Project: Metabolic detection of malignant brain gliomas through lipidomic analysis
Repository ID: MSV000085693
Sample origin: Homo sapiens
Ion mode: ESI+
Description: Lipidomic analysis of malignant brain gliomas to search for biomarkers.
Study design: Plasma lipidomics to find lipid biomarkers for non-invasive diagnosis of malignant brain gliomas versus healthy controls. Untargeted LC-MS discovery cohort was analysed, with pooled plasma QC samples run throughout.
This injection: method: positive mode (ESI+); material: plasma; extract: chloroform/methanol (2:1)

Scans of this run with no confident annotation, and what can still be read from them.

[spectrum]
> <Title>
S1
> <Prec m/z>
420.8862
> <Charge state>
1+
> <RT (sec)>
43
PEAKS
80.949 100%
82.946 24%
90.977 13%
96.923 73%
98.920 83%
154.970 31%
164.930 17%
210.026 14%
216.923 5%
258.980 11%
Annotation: Reads as inorganic or metal-containing ion.

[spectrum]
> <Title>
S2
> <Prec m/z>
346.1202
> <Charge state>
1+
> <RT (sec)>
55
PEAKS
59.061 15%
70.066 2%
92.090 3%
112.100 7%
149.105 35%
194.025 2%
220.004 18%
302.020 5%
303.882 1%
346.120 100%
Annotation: [M+Na]+ of C15H21N3O3S, probably Gliclazide, Cc1ccc(S(=O)(=O)NC(=O)NN2CC3CCCC3C2)cc1. Likely class: Benzene and substituted derivatives.
Peak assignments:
m/z 59.061 C2H7N2+
m/z 70.066 C4H8N+ pyrrolinium (proline/pyrrolidine immonium)
m/z 149.105 C7H14N2Na+ (C8H7NO3S lost)
m/z 194.025 C7H9NNaO2S+ (C8H12N2O lost)
m/z 220.004 C8H7NNaO3S+ (C7H14N2 lost)
m/z 346.120 C15H21N3NaO3S+ (precursor)
Structure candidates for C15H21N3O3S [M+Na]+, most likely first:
0.73 Gliclazide, Cc1ccc(S(=O)(=O)NC(=O)NN2CC3CCCC3C2)cc1
0.10 Cc1ccccc1S(=O)(=O)NC(=O)NN1CC2CCCC2C1
0.03 Cc1ccc(S(=O)(=O)NC(=O)NC23CCCC2CNC3)cc1
0.14 not listed

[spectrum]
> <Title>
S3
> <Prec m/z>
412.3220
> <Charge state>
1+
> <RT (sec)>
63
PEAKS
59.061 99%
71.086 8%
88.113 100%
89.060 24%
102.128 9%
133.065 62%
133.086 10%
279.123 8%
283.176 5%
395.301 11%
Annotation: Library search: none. No confident formula. Fragments with one fitting formula: 102.128 C6H16N+, 89.060 C4H9O2+, 88.113 C5H14N+, 71.086 C5H11+. Often a marker: 89.060 (polyethylene glycol unit); isomers are possible.

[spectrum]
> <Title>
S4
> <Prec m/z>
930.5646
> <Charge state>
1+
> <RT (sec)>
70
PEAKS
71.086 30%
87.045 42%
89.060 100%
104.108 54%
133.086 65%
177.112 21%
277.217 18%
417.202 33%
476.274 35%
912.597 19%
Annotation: Tentative composition C42H88N2NaO14P2+. What was isolated is the M+1 isotope of that ion.

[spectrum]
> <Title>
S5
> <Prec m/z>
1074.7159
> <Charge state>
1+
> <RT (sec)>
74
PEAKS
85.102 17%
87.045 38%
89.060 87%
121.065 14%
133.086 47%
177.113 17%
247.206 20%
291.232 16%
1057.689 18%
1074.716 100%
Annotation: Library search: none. No confident formula. Fragments with one fitting formula: 133.086 C6H13O3+, 121.065 C8H9O+, 89.060 C4H9O2+, 87.045 C4H7O2+, 85.102 C6H13+. Often a marker: 133.086 (polyethylene glycol unit), 89.060 (polyethylene glycol unit); isomers are possible.

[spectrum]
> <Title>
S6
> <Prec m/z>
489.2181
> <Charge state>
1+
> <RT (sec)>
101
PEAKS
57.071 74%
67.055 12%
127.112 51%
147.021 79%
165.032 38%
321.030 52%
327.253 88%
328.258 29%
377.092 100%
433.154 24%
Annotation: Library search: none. No confident formula. Fragments with one fitting formula: 127.112 C8H15O+, 67.055 C5H7+.

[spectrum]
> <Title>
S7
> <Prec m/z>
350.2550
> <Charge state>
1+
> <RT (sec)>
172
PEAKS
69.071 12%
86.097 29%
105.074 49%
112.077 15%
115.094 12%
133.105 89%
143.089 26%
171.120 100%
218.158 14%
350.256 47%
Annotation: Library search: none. No confident formula. Fragments with one fitting formula: 112.077 C6H10NO+, 86.097 C5H12N+, 69.071 C5H9+. Often a marker: 86.097 (leucine or isoleucine immonium); isomers are possible.

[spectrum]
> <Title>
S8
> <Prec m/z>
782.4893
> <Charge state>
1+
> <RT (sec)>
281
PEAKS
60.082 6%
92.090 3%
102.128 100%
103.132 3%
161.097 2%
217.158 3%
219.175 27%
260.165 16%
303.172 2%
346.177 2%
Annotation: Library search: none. No confident formula. Fragments with one fitting formula: 102.128 C6H16N+, 60.082 C3H10N+.

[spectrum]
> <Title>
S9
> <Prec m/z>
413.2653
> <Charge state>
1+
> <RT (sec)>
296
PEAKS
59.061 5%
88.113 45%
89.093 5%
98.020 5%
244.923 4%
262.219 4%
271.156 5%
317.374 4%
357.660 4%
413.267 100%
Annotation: Tentative composition C24H38NaO4+. This scan alone may not settle the call.

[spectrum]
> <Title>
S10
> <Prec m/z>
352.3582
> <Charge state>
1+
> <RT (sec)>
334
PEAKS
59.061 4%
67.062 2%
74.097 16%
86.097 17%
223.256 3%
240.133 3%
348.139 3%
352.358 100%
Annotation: Tentative composition C23H46NO+. This scan alone may not settle the call.
Peak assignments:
m/z 74.097 C4H12N+
m/z 86.097 C5H12N+
m/z 352.358 C23H46NO+ (precursor)

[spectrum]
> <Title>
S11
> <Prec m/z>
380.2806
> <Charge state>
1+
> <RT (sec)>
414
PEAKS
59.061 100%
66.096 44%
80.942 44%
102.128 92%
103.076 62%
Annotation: Tentative composition C22H38NO4+. Some main peaks are unassigned, so the spectrum may be mixed.

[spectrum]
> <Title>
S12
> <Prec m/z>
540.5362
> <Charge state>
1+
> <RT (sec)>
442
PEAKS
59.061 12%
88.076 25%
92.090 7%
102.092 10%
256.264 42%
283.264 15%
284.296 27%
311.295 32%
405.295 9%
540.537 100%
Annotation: Composition C34H70NO3+; not identified further.
Peak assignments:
m/z 88.076 C4H10NO+
m/z 102.092 C5H12NO+
m/z 283.264 C18H35O2+
m/z 284.296 C18H38NO+
m/z 311.295 C20H39O2+
m/z 540.537 C34H70NO3+ (precursor)

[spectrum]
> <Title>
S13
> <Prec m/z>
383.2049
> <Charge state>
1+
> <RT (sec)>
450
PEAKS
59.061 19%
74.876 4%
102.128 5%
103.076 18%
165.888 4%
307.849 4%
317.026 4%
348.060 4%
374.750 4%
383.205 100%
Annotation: Composition C18H32NaO7+; not identified further. Another ion of the same compound would help confirm this.

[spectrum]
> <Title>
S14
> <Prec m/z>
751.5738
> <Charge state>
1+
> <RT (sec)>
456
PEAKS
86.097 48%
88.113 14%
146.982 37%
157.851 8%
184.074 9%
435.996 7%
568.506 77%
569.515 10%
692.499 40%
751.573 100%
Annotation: Composition C41H81N2NaO6P+; not identified further.

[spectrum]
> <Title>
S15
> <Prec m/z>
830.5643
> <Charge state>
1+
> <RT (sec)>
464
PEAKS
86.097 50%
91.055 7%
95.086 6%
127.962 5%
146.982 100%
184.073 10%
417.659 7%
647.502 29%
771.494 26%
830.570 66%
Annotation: Likely formula C46H82NO8P ([M+Na]+, ion C46H82NNaO8P+).
Peak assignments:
m/z 86.097 C5H12N+
m/z 91.055 C7H7+
m/z 95.086 C7H11+
m/z 146.982 C2H5NaO4P+
m/z 771.494 C43H73NaO8P+ (C3H9N lost)
m/z 830.570 C46H82NNaO8P+ (precursor)

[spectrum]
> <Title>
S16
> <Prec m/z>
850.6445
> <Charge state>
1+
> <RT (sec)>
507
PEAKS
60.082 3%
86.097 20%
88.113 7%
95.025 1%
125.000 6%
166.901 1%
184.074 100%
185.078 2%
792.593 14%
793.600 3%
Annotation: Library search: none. No confident formula. Fragments with one fitting formula: 88.113 C5H14N+, 86.097 C5H12N+.

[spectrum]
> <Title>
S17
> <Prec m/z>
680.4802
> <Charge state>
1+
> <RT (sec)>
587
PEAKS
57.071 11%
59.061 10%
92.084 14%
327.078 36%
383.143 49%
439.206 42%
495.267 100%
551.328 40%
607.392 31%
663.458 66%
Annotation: [M+NH4]+ of C42H63O4P, probably Tris(2,4-di-tert-butylphenyl)phosphate, CC(C)(C)c1ccc(OP(=O)(Oc2ccc(C(C)(C)C)cc2C(C)(C)C)Oc2ccc(C(C)(C)C)cc2C(C)(C)C)c(C(C)(C)C)c1.
Peak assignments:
m/z 57.071 C4H9+ (piece *C(C)(C)C)
m/z 383.143 C22H24O4P+
m/z 439.206 C26H32O4P+
m/z 495.267 C30H40O4P+ (C12H27N lost)
m/z 607.392 C38H56O4P+ (C4H11N lost)
m/z 663.458 C42H64O4P+ (NH3 lost)
Structure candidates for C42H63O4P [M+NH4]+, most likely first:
0.83 Tris(2,4-di-tert-butylphenyl)phosphate, CC(C)(C)c1ccc(OP(=O)(Oc2ccc(C(C)(C)C)cc2C(C)(C)C)Oc2ccc(C(C)(C)C)cc2C(C)(C)C)c(C(C)(C)C)c1
0.17 not listed

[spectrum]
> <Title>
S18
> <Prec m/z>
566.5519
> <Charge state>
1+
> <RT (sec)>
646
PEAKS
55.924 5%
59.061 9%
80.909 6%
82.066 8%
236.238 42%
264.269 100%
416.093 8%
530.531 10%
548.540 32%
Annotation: Tentatively the lipid Cer 36:1;O2 (C36H71NO3, [M+H]+).
Peak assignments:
m/z 82.066 C5H8N+
m/z 236.238 C16H30N+
m/z 264.269 C18H34N+
m/z 530.531 C36H68NO+ (2 H2O lost)

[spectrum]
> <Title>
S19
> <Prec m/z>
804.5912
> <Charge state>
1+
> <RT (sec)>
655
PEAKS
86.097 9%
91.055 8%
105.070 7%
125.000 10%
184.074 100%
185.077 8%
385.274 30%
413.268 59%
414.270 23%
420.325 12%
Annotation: Composition C47H83NO7P+; not identified further. This scan alone may not settle the call.
Peak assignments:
m/z 86.097 C5H12N+
m/z 91.055 C7H7+
m/z 105.070 C8H9+
m/z 125.000 C2H6O4P+
m/z 184.074 C5H15NO4P+
m/z 413.268 C19H42O7P+
m/z 420.325 C22H47NO4P+

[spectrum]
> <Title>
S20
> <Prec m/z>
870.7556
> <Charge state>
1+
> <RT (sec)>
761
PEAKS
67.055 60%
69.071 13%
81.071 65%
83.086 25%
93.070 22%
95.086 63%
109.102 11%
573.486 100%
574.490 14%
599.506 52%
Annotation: Composition C55H100NO6+; not identified further.
Peak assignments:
m/z 67.055 C5H7+
m/z 69.071 C5H9+
m/z 81.071 C6H9+
m/z 83.086 C6H11+
m/z 93.070 C7H9+
m/z 95.086 C7H11+
m/z 109.102 C8H13+
m/z 599.506 C39H67O4+

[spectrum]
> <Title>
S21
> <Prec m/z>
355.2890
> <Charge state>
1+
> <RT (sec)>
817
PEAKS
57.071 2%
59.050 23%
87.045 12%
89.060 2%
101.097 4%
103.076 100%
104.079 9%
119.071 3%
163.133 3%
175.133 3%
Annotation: Likely formula C17H36O6 ([M+NH4]+, ion C17H40NO6+). What was isolated is the M+1 isotope of that ion.
